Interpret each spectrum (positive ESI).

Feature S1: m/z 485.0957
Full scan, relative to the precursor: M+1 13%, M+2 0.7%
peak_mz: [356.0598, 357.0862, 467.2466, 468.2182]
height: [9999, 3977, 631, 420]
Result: Ranked ion formulas (unconfirmed): C17H25O14S+ 0.68. Top candidate: [M+H]+ of C17H24O14S. Retention time: 24.2 min. Collision energy 35.

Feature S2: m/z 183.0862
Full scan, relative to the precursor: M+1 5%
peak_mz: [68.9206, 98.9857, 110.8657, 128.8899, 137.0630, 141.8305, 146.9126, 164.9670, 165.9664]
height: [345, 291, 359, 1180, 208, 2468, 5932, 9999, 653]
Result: Tentative composition C6H15O6+. Some main peaks are unassigned, so the spectrum may be mixed. Retention time: 24.3 min. Collision energy 35.

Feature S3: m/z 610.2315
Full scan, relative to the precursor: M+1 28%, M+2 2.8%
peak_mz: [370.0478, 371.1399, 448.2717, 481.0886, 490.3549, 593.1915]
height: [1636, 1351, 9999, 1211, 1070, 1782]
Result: Not annotated. Retention time: 24.4 min. Collision energy 35.

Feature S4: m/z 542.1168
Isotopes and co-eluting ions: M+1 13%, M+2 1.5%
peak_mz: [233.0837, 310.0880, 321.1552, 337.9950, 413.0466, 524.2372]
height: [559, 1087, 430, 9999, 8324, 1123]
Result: Ranked ion formulas (unconfirmed): C19H28NO15S+ 0.12. Retention time: 24.5 min. Collision energy 35.

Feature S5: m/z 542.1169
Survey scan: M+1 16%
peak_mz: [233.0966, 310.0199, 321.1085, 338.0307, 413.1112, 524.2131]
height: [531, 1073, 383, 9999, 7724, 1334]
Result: Ranked ion formulas (unconfirmed): C23H25KN3O10+ 0.29; C26H21N3NaO9+ 0.08. Retention time: 24.6 min. Collision energy 35.

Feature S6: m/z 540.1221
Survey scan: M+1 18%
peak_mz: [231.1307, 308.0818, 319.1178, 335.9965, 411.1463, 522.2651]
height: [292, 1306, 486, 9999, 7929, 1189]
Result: Ranked ion formulas (unconfirmed): C30H23NO7P+ 0.14. Retention time: 24.7 min. Collision energy 35.

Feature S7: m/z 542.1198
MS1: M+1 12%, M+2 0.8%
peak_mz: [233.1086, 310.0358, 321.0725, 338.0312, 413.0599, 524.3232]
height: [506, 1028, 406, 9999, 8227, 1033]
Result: Ranked ion formulas (unconfirmed): C23H25N3NaO9S+ 0.41. Retention time: 24.9 min. Collision energy 35.

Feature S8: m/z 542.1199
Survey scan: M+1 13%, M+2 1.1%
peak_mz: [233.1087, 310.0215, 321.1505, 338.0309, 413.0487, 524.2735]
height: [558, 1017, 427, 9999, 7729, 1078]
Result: Ranked ion formulas (unconfirmed): C18H29N3O12PS+ 0.24. Retention time: 25.0 min. Collision energy 35.

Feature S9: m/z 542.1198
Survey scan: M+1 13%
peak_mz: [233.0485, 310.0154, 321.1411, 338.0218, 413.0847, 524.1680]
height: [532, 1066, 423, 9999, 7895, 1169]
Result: Ranked ion formulas (unconfirmed): C23H25N3NaO9S+ 0.36. Retention time: 25.0 min. Collision energy 35.

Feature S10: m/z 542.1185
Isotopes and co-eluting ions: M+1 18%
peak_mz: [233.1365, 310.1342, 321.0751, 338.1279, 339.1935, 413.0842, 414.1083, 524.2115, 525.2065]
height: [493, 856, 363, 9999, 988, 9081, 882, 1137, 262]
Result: Ranked ion formulas (unconfirmed): C28H20N3O9+ 0.11. Retention time: 25.2 min. Collision energy 35.

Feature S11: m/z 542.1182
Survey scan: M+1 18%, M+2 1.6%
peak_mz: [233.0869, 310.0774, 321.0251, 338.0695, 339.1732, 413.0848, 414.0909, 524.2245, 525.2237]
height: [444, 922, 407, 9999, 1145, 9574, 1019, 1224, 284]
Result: Ranked ion formulas (unconfirmed): C24H26NNaO10P+ 0.12. Retention time: 25.2 min. Collision energy 35.

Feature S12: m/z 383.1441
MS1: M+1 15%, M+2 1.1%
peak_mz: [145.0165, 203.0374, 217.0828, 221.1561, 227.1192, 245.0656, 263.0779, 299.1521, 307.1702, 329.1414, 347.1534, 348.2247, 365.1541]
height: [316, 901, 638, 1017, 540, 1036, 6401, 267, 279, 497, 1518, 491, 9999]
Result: Tentative composition C17H23N2O8+. This spectrum alone may not be enough to confirm it. Some main peaks are unassigned, so the spectrum may be mixed. Retention time: 25.4 min. Collision energy 35.

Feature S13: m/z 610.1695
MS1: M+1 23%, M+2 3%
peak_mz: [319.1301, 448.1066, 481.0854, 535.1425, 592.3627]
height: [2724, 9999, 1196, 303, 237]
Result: Ranked ion formulas (unconfirmed): C27H33NO13P+ 0.33. Retention time: 25.6 min. Collision energy 35.

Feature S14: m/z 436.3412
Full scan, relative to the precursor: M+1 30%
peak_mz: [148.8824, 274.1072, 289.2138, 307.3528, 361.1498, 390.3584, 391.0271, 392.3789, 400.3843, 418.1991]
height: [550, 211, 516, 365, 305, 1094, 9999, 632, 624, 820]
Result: Tentative composition C26H46NO4+. This scan alone may not settle the call. Some main peaks are unassigned, so the spectrum may be mixed. Retention time: 25.7 min. Collision energy 35.

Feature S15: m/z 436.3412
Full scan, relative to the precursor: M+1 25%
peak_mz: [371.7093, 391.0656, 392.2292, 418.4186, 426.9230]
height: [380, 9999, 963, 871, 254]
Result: Tentative composition C26H46NO4+. This scan alone may not settle the call. Some main peaks are unassigned, so the spectrum may be mixed. Retention time: 25.8 min. Collision energy 35.

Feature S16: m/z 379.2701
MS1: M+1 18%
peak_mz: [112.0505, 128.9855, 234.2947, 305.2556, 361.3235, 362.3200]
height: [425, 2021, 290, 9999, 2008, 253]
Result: Ranked ion formulas (unconfirmed): C20H35N4O3+ 0.25. Retention time: 25.9 min. Collision energy 35.

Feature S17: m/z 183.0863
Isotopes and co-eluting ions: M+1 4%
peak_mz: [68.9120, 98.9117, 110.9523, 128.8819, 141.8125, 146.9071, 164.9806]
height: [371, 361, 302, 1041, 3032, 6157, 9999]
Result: Tentative composition C6H15O6+. Some main peaks are unassigned, so the spectrum may be mixed. Retention time: 25.9 min. Collision energy 35.

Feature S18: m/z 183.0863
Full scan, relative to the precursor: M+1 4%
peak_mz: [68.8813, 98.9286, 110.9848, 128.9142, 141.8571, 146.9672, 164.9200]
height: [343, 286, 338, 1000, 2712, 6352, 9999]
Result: Tentative composition C6H15O6+. This scan alone may not settle the call. Some main peaks are unassigned, so the spectrum may be mixed. Retention time: 26.0 min. Collision energy 35.

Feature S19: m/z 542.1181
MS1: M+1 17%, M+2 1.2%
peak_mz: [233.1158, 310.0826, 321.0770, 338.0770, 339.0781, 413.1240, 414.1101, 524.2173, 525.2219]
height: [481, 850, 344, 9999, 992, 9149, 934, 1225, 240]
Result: Ranked ion formulas (unconfirmed): C24H26NNaO10P+ 0.11. Retention time: 26.0 min. Collision energy 35.

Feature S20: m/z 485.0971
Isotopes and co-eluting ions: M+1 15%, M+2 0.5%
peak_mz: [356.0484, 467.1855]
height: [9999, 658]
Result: Ranked ion formulas (unconfirmed): C26H17N2O8+ 0.11. Retention time: 26.1 min. Collision energy 35.

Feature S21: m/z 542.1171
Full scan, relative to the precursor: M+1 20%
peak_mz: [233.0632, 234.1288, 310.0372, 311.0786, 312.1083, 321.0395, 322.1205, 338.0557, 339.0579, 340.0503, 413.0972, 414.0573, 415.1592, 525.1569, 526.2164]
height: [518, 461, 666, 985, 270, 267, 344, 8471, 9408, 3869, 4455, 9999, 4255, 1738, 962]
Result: Ranked ion formulas (unconfirmed): C21H25N3O12P+ 0.09. Retention time: 26.2 min. Collision energy 35.

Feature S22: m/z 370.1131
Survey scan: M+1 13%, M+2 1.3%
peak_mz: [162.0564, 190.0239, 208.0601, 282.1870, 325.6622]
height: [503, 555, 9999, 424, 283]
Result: Tentative composition C16H20NO9+. Retention time: 26.2 min. Collision energy 35.
Fragment ions: 208.0601 = C10H10NO4+ (C6H10O5 lost)

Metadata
Listed for the study as a whole: Petroselinum crispum, blank sample
Mass spectrometer: LTQ-FT (Thermo Fisher Scientific)
Run details: organism: Petroselinum crispum; tissue: root; treatment: cultivation shelf grown, 34S labeled; cultivar: Paramount
Study: LC-MS analysis of parsley
Accession: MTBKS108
